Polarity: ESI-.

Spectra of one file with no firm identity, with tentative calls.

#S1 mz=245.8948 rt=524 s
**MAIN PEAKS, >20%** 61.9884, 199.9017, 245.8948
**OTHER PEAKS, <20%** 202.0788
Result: Likely inorganic or metal-containing ion. This scan alone may not settle the call. Confidence 0.78.

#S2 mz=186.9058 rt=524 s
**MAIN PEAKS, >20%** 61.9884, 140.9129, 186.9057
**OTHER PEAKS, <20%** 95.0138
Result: Likely inorganic or metal-containing ion. This scan alone may not settle the call. Confidence 0.78.

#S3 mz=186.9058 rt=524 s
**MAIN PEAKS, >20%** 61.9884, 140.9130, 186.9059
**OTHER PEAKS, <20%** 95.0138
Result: Likely inorganic or metal-containing ion. This scan alone may not settle the call. Confidence 0.78.
